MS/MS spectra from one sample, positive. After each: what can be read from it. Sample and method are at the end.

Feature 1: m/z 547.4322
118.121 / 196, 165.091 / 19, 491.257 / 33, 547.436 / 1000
Ion formula C32H60NaO5+; adduct and structure open. This ion alone may not settle the call. Retention 388 s.

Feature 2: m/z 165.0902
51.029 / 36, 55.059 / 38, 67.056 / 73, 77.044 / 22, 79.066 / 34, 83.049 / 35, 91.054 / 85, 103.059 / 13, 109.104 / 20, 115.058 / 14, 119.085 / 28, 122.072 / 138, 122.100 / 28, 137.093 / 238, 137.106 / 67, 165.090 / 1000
Mass differences fit CH2O2 to 119.085. Low-mass fragments fit 119.085 C9H11+. No formula scored well. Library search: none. Retention 390 s.

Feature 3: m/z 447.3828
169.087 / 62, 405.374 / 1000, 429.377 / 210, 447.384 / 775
Mass differences fit C2H2O to 405.374. Fragments: 405.374 C27H49O2+, 169.087 C9H13O3+. Likely formula C29H50O3 ([M+H]+, ion C29H51O3+). Confidence 0.83. Retention 391 s.
Possible structures for C29H50O3 [M+H]+ (probability): CC1=C(C)C(=O)C2(CCC(C)CCCC(C)CCCC(C)CCCC(C)C)OC2(C)C1=O, p=10% | CC1=C(C)C(C)(O)C(=O)C2=C1OC(C)(CCCC(C)CCCC(C)CCCC(C)C)CC2, p=5% | Tocopherylquinone, CC1=C(C)C(=O)C(CCC(C)(O)CCCC(C)CCCC(C)CCCC(C)C)=C(C)C1=O, p=5% | CC1=C(C)C2(O)OC(C)(CCCC(C)CCCC(C)CCCC(C)C)CCC2=C(C)C1=O, p=4% | none of these, p=76%

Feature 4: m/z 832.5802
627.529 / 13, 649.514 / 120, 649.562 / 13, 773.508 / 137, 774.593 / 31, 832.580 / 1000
Mass differences fit C3H9N to 773.508. Tentative composition C48H83NO8P+. Confidence 0.74. Retention 403 s.

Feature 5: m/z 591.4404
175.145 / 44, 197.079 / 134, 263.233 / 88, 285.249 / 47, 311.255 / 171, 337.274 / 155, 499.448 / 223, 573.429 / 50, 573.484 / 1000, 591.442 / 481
Tentative composition C34H64KO5+. This ion alone may not settle the call. Retention 421 s.

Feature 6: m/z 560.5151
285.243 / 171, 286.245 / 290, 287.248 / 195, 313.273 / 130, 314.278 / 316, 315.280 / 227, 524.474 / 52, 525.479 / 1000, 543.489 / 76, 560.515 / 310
Mass differences fit H2O + NH3 to 525.479. Tentative composition C33H68NO5+. What was isolated is the M+2 isotope of that ion. Confidence 0.78. Retention 431 s.

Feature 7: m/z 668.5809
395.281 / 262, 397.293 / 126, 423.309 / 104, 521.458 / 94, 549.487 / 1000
Assigned ions: 549.487 C35H65O4+, 521.458 C33H61O4+, 397.293 C23H41O5+. Tentative composition C40H78NO6+. Retention 437 s.

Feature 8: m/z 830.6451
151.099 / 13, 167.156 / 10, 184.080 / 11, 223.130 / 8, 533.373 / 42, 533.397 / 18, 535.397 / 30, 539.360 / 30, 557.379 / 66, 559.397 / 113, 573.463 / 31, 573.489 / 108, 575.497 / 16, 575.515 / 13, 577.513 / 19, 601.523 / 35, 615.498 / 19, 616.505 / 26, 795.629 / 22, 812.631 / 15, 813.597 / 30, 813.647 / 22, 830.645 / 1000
A weak lead: HexCer 42:3;O2, C48H89NO8, [M+Na]+. This ion alone may not settle the call. Confidence 0.66. Retention 445 s.

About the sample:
Species: Homo sapiens
Sample metadata: treatment: vehicle control (untreated); material: white adipose tissue; method: positive ion mode
Title: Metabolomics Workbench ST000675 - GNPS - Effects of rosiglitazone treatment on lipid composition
